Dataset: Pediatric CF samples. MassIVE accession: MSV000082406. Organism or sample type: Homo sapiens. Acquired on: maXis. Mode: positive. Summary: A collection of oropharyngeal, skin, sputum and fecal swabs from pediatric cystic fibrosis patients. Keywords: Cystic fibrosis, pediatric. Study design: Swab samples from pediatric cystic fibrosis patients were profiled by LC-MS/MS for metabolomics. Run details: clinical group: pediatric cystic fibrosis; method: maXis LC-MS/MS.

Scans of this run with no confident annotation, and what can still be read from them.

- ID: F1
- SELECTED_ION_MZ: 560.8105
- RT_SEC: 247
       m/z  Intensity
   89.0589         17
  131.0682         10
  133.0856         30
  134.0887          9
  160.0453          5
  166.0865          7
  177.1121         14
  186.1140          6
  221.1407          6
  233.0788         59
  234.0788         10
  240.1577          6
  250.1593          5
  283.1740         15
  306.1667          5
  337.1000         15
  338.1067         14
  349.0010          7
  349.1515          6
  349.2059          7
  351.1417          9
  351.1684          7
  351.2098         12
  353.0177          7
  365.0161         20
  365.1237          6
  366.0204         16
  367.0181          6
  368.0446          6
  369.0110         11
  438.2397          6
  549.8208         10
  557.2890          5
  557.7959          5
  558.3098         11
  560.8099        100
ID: Fragments with one fitting formula: 166.0865 C9H12NO2+, 133.0856 C6H13O3+, 89.0589 C4H9O2+. Often a marker: 133.0856 (polyethylene glycol unit), 89.0589 (polyethylene glycol unit); isomers are possible.

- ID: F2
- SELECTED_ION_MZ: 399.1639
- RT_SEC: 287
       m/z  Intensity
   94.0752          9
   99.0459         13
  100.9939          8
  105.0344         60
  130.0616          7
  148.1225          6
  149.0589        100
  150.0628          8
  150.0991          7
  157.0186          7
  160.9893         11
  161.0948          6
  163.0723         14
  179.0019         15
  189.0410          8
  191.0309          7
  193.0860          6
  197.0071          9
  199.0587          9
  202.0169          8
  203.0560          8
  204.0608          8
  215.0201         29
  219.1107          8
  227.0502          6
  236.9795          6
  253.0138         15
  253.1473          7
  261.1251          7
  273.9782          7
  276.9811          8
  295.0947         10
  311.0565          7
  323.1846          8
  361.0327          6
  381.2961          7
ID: Tentative composition C19H27O9+. This ion alone may not settle the call.

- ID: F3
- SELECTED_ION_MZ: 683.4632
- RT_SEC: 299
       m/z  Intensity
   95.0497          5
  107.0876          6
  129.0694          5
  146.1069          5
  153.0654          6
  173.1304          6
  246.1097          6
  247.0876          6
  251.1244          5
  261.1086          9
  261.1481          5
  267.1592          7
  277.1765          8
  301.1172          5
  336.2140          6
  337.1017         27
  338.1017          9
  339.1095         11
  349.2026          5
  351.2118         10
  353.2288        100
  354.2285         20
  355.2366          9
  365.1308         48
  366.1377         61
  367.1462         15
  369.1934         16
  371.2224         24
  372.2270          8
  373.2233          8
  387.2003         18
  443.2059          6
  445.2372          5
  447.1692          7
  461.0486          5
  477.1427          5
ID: Fragments with one fitting formula: 153.0654 C7H9N2O2+, 129.0694 C10H9+, 95.0497 C6H7O+.

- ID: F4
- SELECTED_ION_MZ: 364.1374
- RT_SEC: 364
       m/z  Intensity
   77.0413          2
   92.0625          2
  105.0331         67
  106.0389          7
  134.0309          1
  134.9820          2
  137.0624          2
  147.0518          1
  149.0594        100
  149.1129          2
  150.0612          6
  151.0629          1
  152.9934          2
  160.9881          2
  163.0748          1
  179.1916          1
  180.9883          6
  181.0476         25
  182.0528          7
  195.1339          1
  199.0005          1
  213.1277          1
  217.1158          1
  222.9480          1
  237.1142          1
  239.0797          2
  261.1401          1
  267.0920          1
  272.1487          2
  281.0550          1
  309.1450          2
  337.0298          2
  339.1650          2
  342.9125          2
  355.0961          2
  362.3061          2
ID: Tentative composition C18H22NO7+. This ion alone may not settle the call. Confidence 0.80.
Assigned peaks: 105.0331: C7H5O+; 149.0594: C9H9O2+

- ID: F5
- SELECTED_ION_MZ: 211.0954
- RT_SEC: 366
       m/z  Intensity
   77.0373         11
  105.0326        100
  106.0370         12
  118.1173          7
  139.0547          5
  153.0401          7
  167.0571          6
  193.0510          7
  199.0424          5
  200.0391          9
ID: Likely formula C11H14O4 ([M+H]+, ion C11H15O4+). This scan alone may not settle the call. Confidence 0.76.
Structure candidates for C11H14O4 [M+H]+, most likely first: 2-(2-Hydroxyethoxy)ethyl benzoate, O=C(OCCOCCO)c1ccccc1: 0.27; something else: 0.73
Assigned peaks: 105.0326: C7H5O+; 139.0547: C11H7+ (loss of H8O4)

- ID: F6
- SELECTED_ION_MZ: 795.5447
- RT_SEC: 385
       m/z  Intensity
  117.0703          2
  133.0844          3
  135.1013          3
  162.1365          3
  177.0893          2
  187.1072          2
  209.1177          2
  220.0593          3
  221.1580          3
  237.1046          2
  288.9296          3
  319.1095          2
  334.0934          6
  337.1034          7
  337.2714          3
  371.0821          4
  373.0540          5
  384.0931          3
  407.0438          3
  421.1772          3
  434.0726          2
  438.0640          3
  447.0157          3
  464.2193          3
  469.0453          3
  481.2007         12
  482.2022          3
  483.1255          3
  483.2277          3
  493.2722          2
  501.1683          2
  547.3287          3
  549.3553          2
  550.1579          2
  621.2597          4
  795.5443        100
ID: Fragments with one fitting formula: 135.1013 C6H15O3+, 117.0703 C9H9+.

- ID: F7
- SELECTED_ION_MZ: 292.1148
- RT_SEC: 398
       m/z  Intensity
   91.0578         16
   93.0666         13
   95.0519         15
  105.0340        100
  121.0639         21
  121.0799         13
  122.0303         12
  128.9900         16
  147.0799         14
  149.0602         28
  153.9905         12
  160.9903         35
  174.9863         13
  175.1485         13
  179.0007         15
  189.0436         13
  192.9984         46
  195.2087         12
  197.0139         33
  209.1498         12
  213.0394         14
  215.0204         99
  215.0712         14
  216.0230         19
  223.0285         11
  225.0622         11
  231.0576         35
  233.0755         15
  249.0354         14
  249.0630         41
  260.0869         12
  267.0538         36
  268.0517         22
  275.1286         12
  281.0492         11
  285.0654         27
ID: Tentative composition C13H19NNaO5+. This spectrum alone may not be enough to confirm it. Much of the strong signal is not assigned to this ion.

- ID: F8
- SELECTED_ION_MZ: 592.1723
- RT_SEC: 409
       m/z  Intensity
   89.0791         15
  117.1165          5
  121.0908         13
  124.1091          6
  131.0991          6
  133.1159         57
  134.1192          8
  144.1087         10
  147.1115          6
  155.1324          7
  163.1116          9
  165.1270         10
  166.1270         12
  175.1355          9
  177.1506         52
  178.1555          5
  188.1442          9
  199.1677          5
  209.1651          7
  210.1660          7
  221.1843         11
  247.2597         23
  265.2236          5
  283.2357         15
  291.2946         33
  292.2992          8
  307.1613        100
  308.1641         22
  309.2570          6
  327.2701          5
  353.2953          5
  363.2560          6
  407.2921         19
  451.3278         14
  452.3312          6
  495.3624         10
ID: Fragments with one fitting formula: 165.1270 C11H17O+, 163.1116 C11H15O+.

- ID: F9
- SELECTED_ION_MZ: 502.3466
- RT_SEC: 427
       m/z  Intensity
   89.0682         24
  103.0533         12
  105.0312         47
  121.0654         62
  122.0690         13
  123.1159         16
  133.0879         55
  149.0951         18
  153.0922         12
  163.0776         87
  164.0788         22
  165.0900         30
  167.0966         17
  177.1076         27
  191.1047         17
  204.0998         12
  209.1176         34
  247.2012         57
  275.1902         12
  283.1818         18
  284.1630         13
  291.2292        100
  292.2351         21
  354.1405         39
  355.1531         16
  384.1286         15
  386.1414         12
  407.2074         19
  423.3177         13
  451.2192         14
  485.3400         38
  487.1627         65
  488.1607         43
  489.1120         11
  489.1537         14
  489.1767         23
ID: Fragments with one fitting formula: 123.1159 C9H15+, 103.0533 C8H7+.

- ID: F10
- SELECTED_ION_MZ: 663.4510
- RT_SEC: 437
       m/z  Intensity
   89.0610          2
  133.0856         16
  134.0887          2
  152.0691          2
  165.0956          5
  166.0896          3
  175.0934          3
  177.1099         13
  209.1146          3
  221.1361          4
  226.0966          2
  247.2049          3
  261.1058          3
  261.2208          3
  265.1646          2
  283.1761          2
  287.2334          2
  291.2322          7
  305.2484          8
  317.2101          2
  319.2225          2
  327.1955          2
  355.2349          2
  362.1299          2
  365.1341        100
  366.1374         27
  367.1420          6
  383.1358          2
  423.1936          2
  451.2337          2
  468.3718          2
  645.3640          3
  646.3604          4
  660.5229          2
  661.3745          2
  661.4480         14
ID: Tentative composition C42H64O4P+. This spectrum alone may not be enough to confirm it.

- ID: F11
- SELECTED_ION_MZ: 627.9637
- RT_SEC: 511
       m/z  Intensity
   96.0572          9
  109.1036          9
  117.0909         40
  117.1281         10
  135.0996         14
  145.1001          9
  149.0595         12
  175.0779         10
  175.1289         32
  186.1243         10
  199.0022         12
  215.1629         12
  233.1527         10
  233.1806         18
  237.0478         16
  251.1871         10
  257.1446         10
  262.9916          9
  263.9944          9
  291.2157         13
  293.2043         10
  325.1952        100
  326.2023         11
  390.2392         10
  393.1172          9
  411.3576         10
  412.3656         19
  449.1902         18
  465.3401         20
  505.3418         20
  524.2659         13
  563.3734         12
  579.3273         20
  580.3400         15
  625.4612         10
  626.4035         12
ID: Fragments with one fitting formula: 145.1001 C11H13+, 117.0909 C6H13O2+.

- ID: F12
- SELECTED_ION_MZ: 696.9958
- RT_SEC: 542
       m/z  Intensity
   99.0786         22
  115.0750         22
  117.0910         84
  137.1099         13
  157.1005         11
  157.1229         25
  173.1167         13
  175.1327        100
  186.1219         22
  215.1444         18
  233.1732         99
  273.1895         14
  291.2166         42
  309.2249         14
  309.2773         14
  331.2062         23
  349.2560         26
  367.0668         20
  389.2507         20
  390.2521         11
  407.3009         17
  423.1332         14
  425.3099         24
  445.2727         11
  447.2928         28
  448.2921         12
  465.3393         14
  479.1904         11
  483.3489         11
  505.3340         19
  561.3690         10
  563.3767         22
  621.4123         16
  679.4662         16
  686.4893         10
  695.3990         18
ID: Fragments with one fitting formula: 157.1005 C12H13+, 117.0910 C6H13O2+, 115.0750 C6H11O2+.

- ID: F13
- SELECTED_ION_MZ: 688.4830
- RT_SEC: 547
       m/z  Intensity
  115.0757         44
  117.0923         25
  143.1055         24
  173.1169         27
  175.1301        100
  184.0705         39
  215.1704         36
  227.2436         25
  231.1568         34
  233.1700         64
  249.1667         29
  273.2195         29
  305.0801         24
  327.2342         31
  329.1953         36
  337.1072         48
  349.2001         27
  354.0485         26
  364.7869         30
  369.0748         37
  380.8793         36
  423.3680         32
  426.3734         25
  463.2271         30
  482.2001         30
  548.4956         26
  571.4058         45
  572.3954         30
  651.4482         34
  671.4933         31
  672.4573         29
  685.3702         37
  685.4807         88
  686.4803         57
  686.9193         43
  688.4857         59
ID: Fragments with one fitting formula: 173.1169 C9H17O3+, 115.0757 C6H11O2+.

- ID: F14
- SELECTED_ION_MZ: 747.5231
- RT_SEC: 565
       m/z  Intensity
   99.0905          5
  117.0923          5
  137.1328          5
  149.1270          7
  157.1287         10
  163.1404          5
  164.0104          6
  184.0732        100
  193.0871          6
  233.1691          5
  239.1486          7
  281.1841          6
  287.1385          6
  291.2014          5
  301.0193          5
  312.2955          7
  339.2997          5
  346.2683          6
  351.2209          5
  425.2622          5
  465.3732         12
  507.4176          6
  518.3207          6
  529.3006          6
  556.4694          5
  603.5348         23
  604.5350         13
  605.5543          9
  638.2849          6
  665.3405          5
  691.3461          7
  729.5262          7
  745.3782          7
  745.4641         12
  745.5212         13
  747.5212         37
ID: Fragments with one fitting formula: 137.1328 C10H17+, 99.0905 C5H11N2+.

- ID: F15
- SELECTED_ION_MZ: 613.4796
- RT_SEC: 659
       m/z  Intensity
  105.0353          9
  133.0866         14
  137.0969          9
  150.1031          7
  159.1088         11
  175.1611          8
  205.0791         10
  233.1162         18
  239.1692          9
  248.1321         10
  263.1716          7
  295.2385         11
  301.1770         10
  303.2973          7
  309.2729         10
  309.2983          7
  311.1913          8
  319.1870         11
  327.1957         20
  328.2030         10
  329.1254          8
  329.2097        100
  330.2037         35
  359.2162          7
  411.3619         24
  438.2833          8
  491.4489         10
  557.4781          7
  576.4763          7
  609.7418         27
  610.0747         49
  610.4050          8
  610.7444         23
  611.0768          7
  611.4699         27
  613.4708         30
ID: Tentative composition C39H65O5+.
